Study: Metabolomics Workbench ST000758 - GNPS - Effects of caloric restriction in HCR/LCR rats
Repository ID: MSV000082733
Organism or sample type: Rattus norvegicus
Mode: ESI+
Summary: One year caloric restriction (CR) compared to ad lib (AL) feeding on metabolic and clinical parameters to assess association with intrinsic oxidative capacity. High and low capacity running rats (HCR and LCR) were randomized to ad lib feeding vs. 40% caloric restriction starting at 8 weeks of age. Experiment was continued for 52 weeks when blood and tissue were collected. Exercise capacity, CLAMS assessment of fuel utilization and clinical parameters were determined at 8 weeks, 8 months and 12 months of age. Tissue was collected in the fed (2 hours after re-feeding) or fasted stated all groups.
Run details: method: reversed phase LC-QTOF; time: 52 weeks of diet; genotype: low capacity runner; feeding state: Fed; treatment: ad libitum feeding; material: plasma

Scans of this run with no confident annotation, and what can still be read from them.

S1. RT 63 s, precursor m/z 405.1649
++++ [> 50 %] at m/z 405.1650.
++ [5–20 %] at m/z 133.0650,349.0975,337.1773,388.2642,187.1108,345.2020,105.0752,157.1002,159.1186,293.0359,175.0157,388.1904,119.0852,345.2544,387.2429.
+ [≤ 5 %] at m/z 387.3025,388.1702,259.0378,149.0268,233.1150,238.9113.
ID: Best ion formula, uncertain: C23H26NaO5+. This ion alone may not settle the call.

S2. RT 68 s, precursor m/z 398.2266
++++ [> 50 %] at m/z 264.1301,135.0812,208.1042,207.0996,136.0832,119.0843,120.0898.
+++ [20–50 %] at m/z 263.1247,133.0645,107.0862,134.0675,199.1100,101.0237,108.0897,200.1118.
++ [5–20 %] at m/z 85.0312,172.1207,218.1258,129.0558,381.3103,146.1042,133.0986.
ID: By mass alone: 135.0812 C9H11O+, 129.0558 C6H9O3+, 107.0862 C8H11+, 101.0237 C4H5O3+.

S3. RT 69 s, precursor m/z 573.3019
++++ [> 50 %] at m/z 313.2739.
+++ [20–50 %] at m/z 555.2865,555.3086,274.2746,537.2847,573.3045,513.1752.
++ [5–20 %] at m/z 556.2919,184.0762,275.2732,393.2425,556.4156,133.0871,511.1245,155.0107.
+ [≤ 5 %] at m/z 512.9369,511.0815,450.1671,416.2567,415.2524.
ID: A weak lead: LPI 16:0, C25H49O12P, [M+H]+.

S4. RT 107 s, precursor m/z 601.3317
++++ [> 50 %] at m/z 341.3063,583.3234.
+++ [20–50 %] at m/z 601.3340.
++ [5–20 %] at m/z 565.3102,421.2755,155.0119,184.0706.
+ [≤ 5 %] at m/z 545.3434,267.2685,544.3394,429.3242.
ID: Likely the lipid LPI 18:0 (C27H53O12P, [M+H]+).
Assigned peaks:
- m/z 267.2685 C18H35O+
- m/z 341.3063 C21H41O3+
- m/z 429.3242 C24H45O6+
- m/z 545.3434 C25H54O10P+
- m/z 583.3234 C27H52O11P+
- m/z 601.3340 precursor

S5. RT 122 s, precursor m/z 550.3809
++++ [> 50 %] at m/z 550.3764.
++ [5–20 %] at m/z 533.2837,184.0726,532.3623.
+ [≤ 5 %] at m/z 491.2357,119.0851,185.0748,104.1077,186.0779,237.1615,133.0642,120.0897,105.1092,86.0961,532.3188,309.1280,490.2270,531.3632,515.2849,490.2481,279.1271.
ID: By mass alone: 119.0851 C9H11+, 104.1077 C5H14NO+, 86.0961 C5H12N+. Commonly read as 104.1077 (choline), though other structures fit.

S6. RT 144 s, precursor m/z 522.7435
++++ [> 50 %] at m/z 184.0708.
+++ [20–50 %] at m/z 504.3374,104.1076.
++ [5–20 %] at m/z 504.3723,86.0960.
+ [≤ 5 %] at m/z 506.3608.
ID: By mass alone: 104.1076 C5H14NO+, 86.0960 C5H12N+. Commonly read as 104.1076 (choline), though other structures fit.

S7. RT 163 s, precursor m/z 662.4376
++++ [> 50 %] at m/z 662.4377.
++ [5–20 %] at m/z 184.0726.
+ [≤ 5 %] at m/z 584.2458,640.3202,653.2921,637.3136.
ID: Ion C34H65NO9P+, likely [M+H]+ of C34H64NO9P; structure open. Class: Glycerophospholipids.
Assigned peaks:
- m/z 184.0726 C5H15NO4P+
- m/z 662.4377 precursor

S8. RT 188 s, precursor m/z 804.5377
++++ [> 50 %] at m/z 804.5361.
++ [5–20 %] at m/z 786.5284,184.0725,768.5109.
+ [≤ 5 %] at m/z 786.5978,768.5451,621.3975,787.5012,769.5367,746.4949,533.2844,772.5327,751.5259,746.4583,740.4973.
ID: Ion C42H79NO11P+, likely [M+H]+ of C42H78NO11P; structure open. Class: Glycerophospholipids.
Assigned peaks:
- m/z 184.0725 C5H15NO4P+
- m/z 746.4583 C38H69NO11P+
- m/z 746.4949 C39H73NO10P+
- m/z 786.5284 C42H77NO10P+
- m/z 804.5361 precursor
Structure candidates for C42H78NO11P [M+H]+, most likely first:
- CCCCCCCCCCCCCCCC(=O)OC(COC(=O)CC=CCC1C(O)CC(O)C1C=CC(O)CCCCC)COP(=O)([O-])OCC[N+](C)(C)C (0.07)
- CCCCCCCCCCCCCCCC(=O)OCC(COP(=O)([O-])OCC[N+](C)(C)C)OC(=O)CC=CCC1C(O)CC(O)C1C=CC(O)CCCCC (0.04)
- other (0.89)

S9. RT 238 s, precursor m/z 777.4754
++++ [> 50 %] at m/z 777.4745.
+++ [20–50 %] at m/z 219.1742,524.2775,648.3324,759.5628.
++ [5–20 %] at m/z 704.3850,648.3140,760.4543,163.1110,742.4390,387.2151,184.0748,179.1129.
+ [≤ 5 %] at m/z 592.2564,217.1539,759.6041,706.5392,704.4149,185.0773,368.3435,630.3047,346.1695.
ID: Mass differences fit NH3 to 760.4543, H2O + NH3 to 742.4390.

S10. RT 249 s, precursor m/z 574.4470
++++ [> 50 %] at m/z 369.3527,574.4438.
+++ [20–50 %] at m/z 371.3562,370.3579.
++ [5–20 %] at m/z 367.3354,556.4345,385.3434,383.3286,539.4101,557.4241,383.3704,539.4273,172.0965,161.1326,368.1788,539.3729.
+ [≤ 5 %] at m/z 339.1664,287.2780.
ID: Best ion formula, uncertain: C35H60NO5+.
Assigned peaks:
- m/z 161.1326 C12H17+
- m/z 172.0965 C8H14NO3+
- m/z 367.3354 C27H43+
- m/z 369.3527 C27H45+
- m/z 371.3562 C26H45N+•
- m/z 539.4101 C35H55O4+
- m/z 556.4345 C35H58NO4+
- m/z 557.4241 C35H57O5+
- m/z 574.4438 precursor

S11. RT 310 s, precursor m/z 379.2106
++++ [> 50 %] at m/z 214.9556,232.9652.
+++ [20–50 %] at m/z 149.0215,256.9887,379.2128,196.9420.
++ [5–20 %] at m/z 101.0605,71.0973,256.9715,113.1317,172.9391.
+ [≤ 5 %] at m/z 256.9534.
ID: By mass alone: 113.1317 C8H17+, 101.0605 C5H9O2+.

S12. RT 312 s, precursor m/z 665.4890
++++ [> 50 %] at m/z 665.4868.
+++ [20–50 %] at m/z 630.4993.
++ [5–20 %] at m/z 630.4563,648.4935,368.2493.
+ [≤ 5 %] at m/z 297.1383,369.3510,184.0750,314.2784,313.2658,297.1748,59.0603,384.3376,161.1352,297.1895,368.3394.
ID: Mass differences fit H2O + NH3 to 630.4563. By mass alone: 59.0603 C2H7N2+.

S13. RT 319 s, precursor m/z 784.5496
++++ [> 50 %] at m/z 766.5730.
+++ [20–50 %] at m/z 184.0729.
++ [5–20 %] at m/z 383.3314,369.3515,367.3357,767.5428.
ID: Best ion formula, uncertain: C43H79NO9P+.

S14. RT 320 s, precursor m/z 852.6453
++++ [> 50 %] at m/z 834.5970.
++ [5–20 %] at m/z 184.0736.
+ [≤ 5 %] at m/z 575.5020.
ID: Best ion formula, uncertain: C49H91NO8P+. Some main peaks are unassigned, so the spectrum may be mixed.

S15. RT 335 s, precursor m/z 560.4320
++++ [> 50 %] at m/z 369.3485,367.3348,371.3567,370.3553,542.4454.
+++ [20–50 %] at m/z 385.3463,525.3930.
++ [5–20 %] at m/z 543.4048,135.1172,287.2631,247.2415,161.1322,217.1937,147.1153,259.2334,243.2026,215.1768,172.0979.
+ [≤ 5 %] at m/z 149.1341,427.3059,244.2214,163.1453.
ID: By mass alone: 172.0979 C8H14NO3+, 161.1322 C12H17+, 135.1172 C10H15+.

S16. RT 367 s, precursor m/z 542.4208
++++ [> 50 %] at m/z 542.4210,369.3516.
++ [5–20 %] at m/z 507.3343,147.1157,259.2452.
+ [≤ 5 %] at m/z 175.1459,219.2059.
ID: Best ion formula, uncertain: C34H56NO4+.
Assigned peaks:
- m/z 369.3516 C27H45+
- m/z 542.4210 precursor

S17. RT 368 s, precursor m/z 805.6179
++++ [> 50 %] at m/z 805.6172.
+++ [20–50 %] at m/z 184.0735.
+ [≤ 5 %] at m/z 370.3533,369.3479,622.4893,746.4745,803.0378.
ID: Best ion formula, uncertain: C45H87N2NaO6P+. This ion alone may not settle the call.

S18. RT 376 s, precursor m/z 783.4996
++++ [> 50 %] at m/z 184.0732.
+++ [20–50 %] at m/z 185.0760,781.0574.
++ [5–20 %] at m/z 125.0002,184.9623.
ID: Best ion formula, uncertain: C42H73NO10P+. The selected precursor is its M+1 isotope peak.

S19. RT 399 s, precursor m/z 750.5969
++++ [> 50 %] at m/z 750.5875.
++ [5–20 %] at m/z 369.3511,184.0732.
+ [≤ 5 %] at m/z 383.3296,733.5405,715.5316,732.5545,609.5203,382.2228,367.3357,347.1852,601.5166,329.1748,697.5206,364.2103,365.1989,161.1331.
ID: Tentative formulas, best first: C41H85NO8P+ (71% of fragment height).

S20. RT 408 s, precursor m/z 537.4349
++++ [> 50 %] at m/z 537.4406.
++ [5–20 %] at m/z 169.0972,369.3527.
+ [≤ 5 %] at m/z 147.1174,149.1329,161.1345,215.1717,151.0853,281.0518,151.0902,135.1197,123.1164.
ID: By mass alone: 149.1329 C11H17+, 147.1174 C11H15+.

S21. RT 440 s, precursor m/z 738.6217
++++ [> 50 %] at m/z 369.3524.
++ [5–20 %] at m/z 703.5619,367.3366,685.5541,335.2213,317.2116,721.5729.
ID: Tentative formulas, best first: C44H84NO7+ (70% of fragment height).

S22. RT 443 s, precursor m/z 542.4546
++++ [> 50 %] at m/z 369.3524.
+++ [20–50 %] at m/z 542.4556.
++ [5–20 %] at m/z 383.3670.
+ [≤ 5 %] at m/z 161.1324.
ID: Best ion formula, uncertain: C35H60NO3+. Class: Steroids and steroid derivatives.
Assigned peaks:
- m/z 161.1324 C12H17+
- m/z 369.3524 C27H45+
- m/z 383.3670 C28H47+
- m/z 542.4556 precursor
